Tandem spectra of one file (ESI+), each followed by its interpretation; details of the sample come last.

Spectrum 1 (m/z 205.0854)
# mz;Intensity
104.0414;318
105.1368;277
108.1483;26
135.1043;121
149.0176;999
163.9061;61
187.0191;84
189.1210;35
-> Ion formula probably C12H13O3+. A better scan would help confirm this. Much of the strong signal is not assigned to this ion. Observed at 641 s.

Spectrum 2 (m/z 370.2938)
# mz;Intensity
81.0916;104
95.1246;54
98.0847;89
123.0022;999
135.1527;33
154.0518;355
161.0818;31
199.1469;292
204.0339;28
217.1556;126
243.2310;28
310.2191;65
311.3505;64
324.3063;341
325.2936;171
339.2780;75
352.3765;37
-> Ion formula probably C21H40NO4+. A better scan would help confirm this. Much of the strong signal is not assigned to this ion. Observed at 650 s.

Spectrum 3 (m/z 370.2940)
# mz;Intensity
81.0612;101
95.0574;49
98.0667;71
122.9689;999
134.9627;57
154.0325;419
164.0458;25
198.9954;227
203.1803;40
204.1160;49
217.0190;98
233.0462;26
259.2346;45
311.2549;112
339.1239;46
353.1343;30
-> Ion formula probably C21H40NO4+. A better scan would help confirm this. Much of the strong signal is not assigned to this ion. Observed at 620 s.

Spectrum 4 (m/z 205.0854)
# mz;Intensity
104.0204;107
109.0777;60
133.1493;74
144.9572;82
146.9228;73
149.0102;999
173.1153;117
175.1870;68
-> Ion formula probably C12H13O3+. A better scan would help confirm this. Much of the strong signal is not assigned to this ion. Observed at 619 s.

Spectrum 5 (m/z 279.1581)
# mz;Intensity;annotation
95.0850;76;C7H11+
109.1009;56;C8H13+
123.1164;46;C9H15+
137.1323;53;C10H17+
149.0231;999;C8H5O3+
-> Tentatively Dibutyl phthalate, CCCCOC(=O)c1ccccc1C(=O)OCCCC or a related isomer (C16H22O4, [M+H]+). Likely class: Benzene and substituted derivatives. Observed at 650 s.
Structure candidates for C16H22O4 [M+H]+, most likely first: Dibutyl phthalate, CCCCOC(=O)c1ccccc1C(=O)OCCCC, p=0.51 | Diisobutyl phthalate, CC(C)COC(=O)c1ccccc1C(=O)OCC(C)C, p=0.07 | MEHP, CCCCC(CC)COC(=O)c1ccccc1C(=O)O, p=0.05 | none of these, p=0.37

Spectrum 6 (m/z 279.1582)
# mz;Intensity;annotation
95.0851;233;C7H11+
109.1009;170;C8H13+
121.1002;26;
123.1167;153;C9H15+
135.1167;26;
137.1324;117;C10H17+
149.0232;999;C8H5O3+
149.1339;25;
151.1479;62;C11H19+
173.1323;58;C13H17+
177.1275;26;
181.1230;35;
187.1452;22;
195.1381;52;C12H19O2+ (C4H4O2 lost)
209.1525;51;C13H21O2+ (C3H2O2 lost)
223.1676;26;
243.2100;26;
261.2206;51;
-> Ion C16H23O4+, likely [M+H]+ of C16H22O4; structure open. Observed at 621 s.
Structure candidates for C16H22O4 [M+H]+, most likely first: Dibutyl phthalate, CCCCOC(=O)c1ccccc1C(=O)OCCCC, p=0.30 | Diisobutyl phthalate, CC(C)COC(=O)c1ccccc1C(=O)OCC(C)C, p=0.10 | MEHP, CCCCC(CC)COC(=O)c1ccccc1C(=O)O, p=0.04 | none of these, p=0.56

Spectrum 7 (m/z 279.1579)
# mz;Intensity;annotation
95.0851;120;C7H11+
109.1006;66;C8H13+
123.1168;72;C9H15+
135.1163;20;
137.1323;81;C10H17+
149.0231;999;C8H5O3+
151.1480;38;
159.1165;22;
173.1325;43;C13H17+
177.1279;23;
187.1466;20;
195.1367;22;
209.1537;26;
223.1688;30;
261.2182;25;
-> Ion C16H23O4+, likely [M+H]+ of C16H22O4; structure open. Likely class: Benzene and substituted derivatives. Observed at 630 s.
Structure candidates for C16H22O4 [M+H]+, most likely first: Dibutyl phthalate, CCCCOC(=O)c1ccccc1C(=O)OCCCC, p=0.30 | Diisobutyl phthalate, CC(C)COC(=O)c1ccccc1C(=O)OCC(C)C, p=0.10 | MEHP, CCCCC(CC)COC(=O)c1ccccc1C(=O)O, p=0.04 | none of these, p=0.56

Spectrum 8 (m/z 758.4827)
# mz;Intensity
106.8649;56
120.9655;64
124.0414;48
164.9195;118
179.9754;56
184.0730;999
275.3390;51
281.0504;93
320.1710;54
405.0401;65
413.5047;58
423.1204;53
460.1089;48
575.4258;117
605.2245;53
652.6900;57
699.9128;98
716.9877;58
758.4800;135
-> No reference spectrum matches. Ranked ion formulas (unconfirmed): C40H72NO10S+ (score 0.24, explains 49%). Observed at 636 s.

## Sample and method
Species: Homo sapiens
MS platform: LTQ Velos ETD
Preparation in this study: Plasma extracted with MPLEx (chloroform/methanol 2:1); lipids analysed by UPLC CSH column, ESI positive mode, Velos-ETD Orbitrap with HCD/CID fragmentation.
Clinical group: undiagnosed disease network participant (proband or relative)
Material: blood plasma
Method: LC-MS/MS lipidomics, positive mode
Project: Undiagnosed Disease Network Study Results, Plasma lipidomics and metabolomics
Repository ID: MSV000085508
